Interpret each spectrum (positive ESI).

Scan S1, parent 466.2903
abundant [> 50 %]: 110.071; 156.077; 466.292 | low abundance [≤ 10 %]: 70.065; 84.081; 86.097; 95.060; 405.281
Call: Ion formula probably C24H40N3O6+. Likely class: Carboxylic acids and derivatives. Retention 3.5 min.
Peak assignments: 70.065 C4H8N+; 84.081 C5H10N+; 86.097 C5H12N+; 95.060 C5H7N2+; 110.071 C5H8N3+; 156.077 C6H10N3O2+; 466.292 precursor

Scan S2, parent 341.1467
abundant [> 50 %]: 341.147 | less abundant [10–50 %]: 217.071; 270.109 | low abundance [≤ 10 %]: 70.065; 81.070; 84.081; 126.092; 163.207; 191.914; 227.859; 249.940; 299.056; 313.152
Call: Ion formula probably C17H22N2NaO4+. Retention 3.5 min.
Peak assignments: 70.065 C4H8N+; 81.070 C6H9+; 84.081 C5H10N+; 126.092 C7H12NO+; 217.071 C10H12NNaO3+•; 270.109 C14H17NNaO3+ (C3H5NO lost); 313.152 C16H22N2NaO3+ (CO lost); 341.147 precursor

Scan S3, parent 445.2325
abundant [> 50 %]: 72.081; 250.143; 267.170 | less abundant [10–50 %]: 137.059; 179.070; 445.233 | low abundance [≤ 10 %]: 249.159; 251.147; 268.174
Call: Tentatively JBIR-94, COc1cc(CCC(=O)NCCCCNC(=O)CCc2ccc(O)c(OC)c2)ccc1O (C24H32N2O6, [M+H]+). Retention 3.4 min.
Peak assignments: 72.081 C4H10N+; 137.059 C8H9O2+; 179.070 C10H11O3+; 249.159 C14H21N2O2+ (C10H12O4 lost); 250.143 C14H20NO3+ (C10H13NO3 lost); 267.170 C14H23N2O3+ (C10H10O3 lost); 445.233 precursor
Ranked candidates for C24H32N2O6 [M+H]+: JBIR-94, COc1cc(CCC(=O)NCCCCNC(=O)CCc2ccc(O)c(OC)c2)ccc1O: 70%; not listed: 30%

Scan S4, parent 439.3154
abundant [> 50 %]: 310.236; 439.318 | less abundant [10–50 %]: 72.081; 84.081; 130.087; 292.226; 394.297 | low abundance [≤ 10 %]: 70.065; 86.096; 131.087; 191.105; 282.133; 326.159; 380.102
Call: Ion formula probably C24H43N2O5+. A better scan would help confirm this. Retention 3.4 min.
Peak assignments: 70.065 C4H8N+; 72.081 C4H10N+; 84.081 C5H10N+; 86.096 C5H12N+; 130.087 C6H12NO2+; 191.105 C12H15O2+; 282.133 C14H20NO5+ (C10H23N lost); 292.226 C18H30NO2+ (C6H13NO3 lost); 310.236 C18H32NO3+ (C6H11NO2 lost); 439.318 precursor

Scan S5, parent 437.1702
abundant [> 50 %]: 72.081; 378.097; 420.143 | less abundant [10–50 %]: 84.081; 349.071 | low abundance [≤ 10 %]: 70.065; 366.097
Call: C24H25N2O6+; most likely C24H24N2O6 as [M+H]+. No structure assigned. Retention 3.4 min.
Peak assignments: 70.065 C4H8N+; 72.081 C4H10N+; 84.081 C5H10N+; 349.071 C20H13O6+ (C4H12N2 lost); 366.097 C20H16NO6+ (C4H9N lost); 378.097 C21H16NO6+ (C3H9N lost); 420.143 C24H22NO6+ (NH3 lost)

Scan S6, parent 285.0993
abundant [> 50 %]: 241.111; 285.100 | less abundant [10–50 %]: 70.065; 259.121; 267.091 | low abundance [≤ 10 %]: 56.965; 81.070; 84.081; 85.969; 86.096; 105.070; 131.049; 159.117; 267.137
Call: Neutral losses: CO2 to 241.111. By mass alone: 105.070 C8H9+, 86.096 C5H12N+, 84.081 C5H10N+, 81.070 C6H9+, 70.065 C4H8N+. Often a marker: 70.065 (proline immonium); isomers are possible. Retention 3.4 min.

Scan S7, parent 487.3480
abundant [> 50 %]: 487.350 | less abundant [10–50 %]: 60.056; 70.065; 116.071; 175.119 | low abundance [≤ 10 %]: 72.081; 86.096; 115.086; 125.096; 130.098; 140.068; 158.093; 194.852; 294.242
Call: By mass alone: 116.071 C5H10NO2+, 115.086 C5H11N2O+, 86.096 C5H12N+, 72.081 C4H10N+, 70.065 C4H8N+. Often a marker: 86.096 (leucine or isoleucine immonium), 70.065 (proline immonium); isomers are possible. Formula candidates: C24H47N4O6+ (75% of fragment height). Retention 3.5 min.

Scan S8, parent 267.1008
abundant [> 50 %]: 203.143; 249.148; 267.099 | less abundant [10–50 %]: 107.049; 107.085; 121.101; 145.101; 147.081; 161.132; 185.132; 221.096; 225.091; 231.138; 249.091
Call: Neutral losses: H2O to 249.091, C2H2O to 225.091, CH2O2 to 221.096. By mass alone: 145.101 C11H13+, 121.101 C9H13+, 107.085 C8H11+, 107.049 C7H7O+. Retention 3.4 min.

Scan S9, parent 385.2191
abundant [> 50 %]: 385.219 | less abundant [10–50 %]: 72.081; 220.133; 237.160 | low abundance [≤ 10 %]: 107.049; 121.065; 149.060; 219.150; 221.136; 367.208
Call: Neutral losses: H2O to 367.208. By mass alone: 121.065 C8H9O+, 107.049 C7H7O+, 72.081 C4H10N+. Retention 3.4 min.

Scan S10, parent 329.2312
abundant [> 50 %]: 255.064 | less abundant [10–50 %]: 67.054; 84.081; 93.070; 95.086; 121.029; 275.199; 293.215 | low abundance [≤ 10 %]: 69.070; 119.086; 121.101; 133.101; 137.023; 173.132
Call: Neutral losses: 3 H2O to 275.199. By mass alone: 173.132 C13H17+, 133.101 C10H13+, 121.101 C9H13+, 119.086 C9H11+, 95.086 C7H11+, 93.070 C7H9+, 84.081 C5H10N+, 69.070 C5H9+, 67.054 C5H7+. Retention 3.6 min.

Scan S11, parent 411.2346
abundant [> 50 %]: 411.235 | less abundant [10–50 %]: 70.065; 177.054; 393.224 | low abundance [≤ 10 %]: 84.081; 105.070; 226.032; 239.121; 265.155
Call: Neutral losses: H2O to 393.224. By mass alone: 105.070 C8H9+, 84.081 C5H10N+, 70.065 C4H8N+. Often a marker: 84.081 (lysine or pipecolate immonium), 70.065 (proline immonium); isomers are possible. Retention 3.5 min.

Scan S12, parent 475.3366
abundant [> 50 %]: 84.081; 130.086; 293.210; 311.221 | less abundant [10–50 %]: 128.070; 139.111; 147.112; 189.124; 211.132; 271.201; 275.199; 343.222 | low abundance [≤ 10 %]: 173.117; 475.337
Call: Ion formula probably C24H47N2O7+. Retention 3.4 min.
Peak assignments: 84.081 C5H10N+; 128.070 C6H10NO2+; 130.086 C6H12NO2+; 139.111 C9H15O+; 147.112 C6H15N2O2+; 173.117 C9H17O3+; 189.124 C8H17N2O3+; 211.132 C12H19O3+; 271.201 C14H27N2O3+; 311.221 C18H31O4+ (C6H16N2O3 lost); 343.222 C17H31N2O5+ (C7H16O2 lost); 475.337 precursor

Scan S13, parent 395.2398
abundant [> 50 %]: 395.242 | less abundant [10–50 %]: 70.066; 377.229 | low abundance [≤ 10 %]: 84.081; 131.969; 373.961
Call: Ion formula probably C18H31N6O4+. Retention 3.5 min.
Peak assignments: 70.066 C4H8N+; 84.081 C5H10N+; 377.229 C18H29N6O3+ (H2O lost); 395.242 precursor
Ranked candidates for C18H30N6O4 [M+H]+: C=CC=Cc1[nH]c(NCCCC(N)C(=O)O)nc1NCCCCC(N)C(=O)O: 33%; not listed: 67%

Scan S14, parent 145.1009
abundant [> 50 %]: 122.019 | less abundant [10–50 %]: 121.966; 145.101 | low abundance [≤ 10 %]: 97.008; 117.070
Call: The ion is C11H13+. A better scan would help confirm this. Much of the strong signal is not assigned to this ion. Retention 3.5 min.

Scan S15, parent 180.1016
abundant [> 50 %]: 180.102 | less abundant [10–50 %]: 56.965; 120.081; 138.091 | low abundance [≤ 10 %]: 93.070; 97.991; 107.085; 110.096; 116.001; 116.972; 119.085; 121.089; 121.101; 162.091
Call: The ion is C10H14NO2+. Retention 3.6 min.
Peak assignments: 93.070 C7H9+ (C3H5NO2 lost); 107.085 C8H11+ (C2H3NO2 lost); 110.096 C7H12N+ (C3H2O2 lost); 119.085 C9H11+ (CH3NO2 lost); 120.081 C8H10N+ (C2H4O2 lost); 121.089 C8H11N+•; 121.101 C9H13+ (CHNO2 lost); 138.091 C8H12NO+ (C2H2O lost); 162.091 C10H12NO+ (H2O lost); 180.102 precursor

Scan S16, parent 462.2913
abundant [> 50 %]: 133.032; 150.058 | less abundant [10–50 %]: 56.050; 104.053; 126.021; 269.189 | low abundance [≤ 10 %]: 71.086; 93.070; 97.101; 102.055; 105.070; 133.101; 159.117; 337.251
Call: By mass alone: 159.117 C12H15+, 105.070 C8H9+, 102.055 C4H8NO2+, 97.101 C7H13+, 93.070 C7H9+, 56.050 C3H6N+. Retention 3.6 min.

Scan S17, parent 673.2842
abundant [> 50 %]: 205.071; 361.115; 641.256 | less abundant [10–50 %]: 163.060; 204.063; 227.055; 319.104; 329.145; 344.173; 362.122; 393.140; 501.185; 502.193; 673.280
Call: C34H42N4NaO9+; most likely C34H42N4O9 as [M+Na]+. No structure assigned. A better scan would help confirm this. Retention 3.4 min.
Peak assignments: 204.063 C9H11NNaO3+; 205.071 C8H13O6+; 344.173 C20H23N3NaO+; 502.193 C26H29N3NaO6+ (C8H13NO3 lost); 641.256 C33H38N4NaO8+ (CH4O lost); 673.280 precursor

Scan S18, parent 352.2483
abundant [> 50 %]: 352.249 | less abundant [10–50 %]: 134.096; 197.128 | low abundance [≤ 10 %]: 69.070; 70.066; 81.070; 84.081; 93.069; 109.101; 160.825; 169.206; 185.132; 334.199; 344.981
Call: The ion is C20H34NO4+. A better scan would help confirm this. Retention 3.5 min.
Peak assignments: 69.070 C5H9+; 70.066 C4H8N+; 81.070 C6H9+; 84.081 C5H10N+; 93.069 C7H9+; 109.101 C8H13+; 134.096 C9H12N+; 185.132 C14H17+ (C6H17NO4 lost); 352.249 precursor

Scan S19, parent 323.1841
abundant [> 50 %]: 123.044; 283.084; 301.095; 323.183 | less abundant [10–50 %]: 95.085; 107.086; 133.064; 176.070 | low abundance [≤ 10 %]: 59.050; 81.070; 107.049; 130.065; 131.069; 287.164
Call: Ion formula probably C18H27O5+. A better scan would help confirm this. Retention 3.5 min.

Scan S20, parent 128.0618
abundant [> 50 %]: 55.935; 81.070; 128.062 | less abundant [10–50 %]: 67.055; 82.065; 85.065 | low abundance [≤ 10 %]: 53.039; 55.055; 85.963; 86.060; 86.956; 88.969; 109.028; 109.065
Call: By mass alone: 67.055 C5H7+, 53.039 C4H5+. Retention 3.4 min.

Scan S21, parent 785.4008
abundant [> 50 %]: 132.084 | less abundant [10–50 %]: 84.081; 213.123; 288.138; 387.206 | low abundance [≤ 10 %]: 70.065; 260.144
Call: Ion formula probably C38H57N8O8S+. Retention 3.6 min.
Peak assignments: 70.065 C4H8N+; 84.081 C5H10N+; 132.084 C6H14NS+; 260.144 C19H18N+

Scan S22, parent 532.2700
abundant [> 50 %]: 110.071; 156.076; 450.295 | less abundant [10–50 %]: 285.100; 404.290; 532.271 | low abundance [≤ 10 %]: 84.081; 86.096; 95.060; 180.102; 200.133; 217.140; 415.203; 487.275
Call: By mass alone: 156.076 C6H10N3O2+, 110.071 C5H8N3+, 95.060 C5H7N2+, 86.096 C5H12N+, 84.081 C5H10N+. Often a marker: 110.071 (histidine immonium); isomers are possible. Retention 3.4 min.

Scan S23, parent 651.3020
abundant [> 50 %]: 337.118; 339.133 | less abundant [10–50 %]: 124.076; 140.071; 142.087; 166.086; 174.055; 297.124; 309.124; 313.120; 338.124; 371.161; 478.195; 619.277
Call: C34H43N4O9+; most likely C34H42N4O9 as [M+H]+. No structure assigned. Retention 3.4 min.
Peak assignments: 124.076 C7H10NO+; 140.071 C7H10NO2+; 142.087 C7H12NO2+; 166.086 C9H12NO2+; 174.055 C10H8NO2+; 297.124 C17H17N2O3+; 309.124 C18H17N2O3+; 313.120 C20H15N3O+•; 337.118 C19H17N2O4+; 339.133 C19H19N2O4+; 371.161 C20H23N2O5+; 478.195 C26H28N3O6+ (C8H15NO3 lost); 619.277 C33H39N4O8+ (CH4O lost)

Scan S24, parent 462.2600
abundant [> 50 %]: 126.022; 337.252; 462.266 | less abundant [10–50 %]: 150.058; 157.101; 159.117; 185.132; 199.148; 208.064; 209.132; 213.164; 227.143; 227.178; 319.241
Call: By mass alone: 159.117 C12H15+, 157.101 C12H13+. Retention 3.6 min.

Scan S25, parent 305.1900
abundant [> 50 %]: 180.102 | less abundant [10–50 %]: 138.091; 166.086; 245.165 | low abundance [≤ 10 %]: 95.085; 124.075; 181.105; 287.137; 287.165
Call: By mass alone: 95.085 C7H11+. Retention 3.4 min.

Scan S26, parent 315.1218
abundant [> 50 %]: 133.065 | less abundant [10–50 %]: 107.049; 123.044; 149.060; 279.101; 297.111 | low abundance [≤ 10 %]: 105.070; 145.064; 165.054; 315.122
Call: [M+H]+ of C18H18O5; a weak lead is 6-Hydroxyenterolactone, O=C1OCC(Cc2cccc(O)c2)C1Cc1cc(O)ccc1O or something close to it. Likely class: Furanoid lignans. Retention 3.6 min.
Peak assignments: 105.070 C8H9+; 107.049 C7H7O+; 123.044 C7H7O2+ (C11H12O3 lost); 133.065 C9H9O+ (C9H10O4 lost); 145.064 C10H9O+ (C8H10O4 lost); 149.060 C9H9O2+ (C9H10O3 lost); 165.054 C9H9O3+ (C9H10O2 lost); 279.101 C18H15O3+ (2 H2O lost); 297.111 C18H17O4+ (H2O lost); 315.122 precursor
Ranked candidates for C18H18O5 [M+H]+: 5-Hydroxyenterolactone, O=C1OCC(Cc2cccc(O)c2)C1Cc1cc(O)cc(O)c1: 26%; 4'-Hydroxyenterolactone, O=C1OCC(Cc2ccc(O)c(O)c2)C1Cc1cccc(O)c1: 10%; 4-Hydroxyenterolactone, O=C1OCC(Cc2cccc(O)c2)C1Cc1ccc(O)c(O)c1: 8%; 6'-Hydroxyenterolactone, O=C1OCC(Cc2cc(O)ccc2O)C1Cc1cccc(O)c1: 4%; 6-Hydroxyenterolactone, O=C1OCC(Cc2cccc(O)c2)C1Cc1cc(O)ccc1O: 4%; not listed: 48%

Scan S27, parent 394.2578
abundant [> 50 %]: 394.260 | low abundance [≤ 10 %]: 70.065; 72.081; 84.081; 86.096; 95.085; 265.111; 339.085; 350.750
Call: Ion formula probably C22H36NO5+. Retention 3.5 min.
Peak assignments: 70.065 C4H8N+; 72.081 C4H10N+; 84.081 C5H10N+; 86.096 C5H12N+; 95.085 C7H11+; 394.260 precursor

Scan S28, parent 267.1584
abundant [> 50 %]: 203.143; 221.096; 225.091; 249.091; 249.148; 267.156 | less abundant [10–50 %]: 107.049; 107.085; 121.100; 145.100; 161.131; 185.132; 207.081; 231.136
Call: C15H23O4+; most likely C15H22O4 as [M+H]+. No structure assigned. Retention 3.4 min.
Peak assignments: 107.049 C7H7O+ (C8H16O3 lost); 107.085 C8H11+ (C7H12O4 lost); 121.100 C9H13+ (C6H10O4 lost); 145.100 C11H13+ (C4H10O4 lost); 161.131 C12H17+ (C3H6O4 lost); 185.132 C14H17+ (CH6O4 lost); 203.143 C14H19O+ (CH2O2 + H2O lost); 249.148 C15H21O3+ (H2O lost); 267.156 precursor

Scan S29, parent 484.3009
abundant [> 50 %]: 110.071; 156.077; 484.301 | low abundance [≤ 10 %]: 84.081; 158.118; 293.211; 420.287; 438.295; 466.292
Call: C24H42N3O7+; most likely C24H41N3O7 as [M+H]+. No structure assigned. Retention 3.6 min.
Peak assignments: 84.081 C5H10N+; 110.071 C5H8N3+; 156.077 C6H10N3O2+; 158.118 C8H16NO2+; 293.211 C18H29O3+ (C6H13N3O4 lost); 420.287 C23H38N3O4+ (CH2O2 + H2O lost); 438.295 C23H40N3O5+ (CH2O2 lost); 466.292 C24H40N3O6+ (H2O lost); 484.301 precursor
Ranked candidates for C24H41N3O7 [M+H]+: CC(CCCCCCCCCC(=O)NC(Cc1cnc[nH]1)C(=O)O)OC1OC(C)C(O)CC1O (in silico): 11%; not listed: 89%

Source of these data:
Organism: Mus musculus
Instrument: Q Exactive
Strain: C57BL/6N
Method: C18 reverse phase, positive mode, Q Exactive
Sleep: sleep deprivation
Material: stool
Extract: methanol-water (1:1)
Treatment: MV
Time: necropsy
Latitude and longitude as deposited: 42.06 N, 87.67 W
Study: ONR Primary - Stool
Accession: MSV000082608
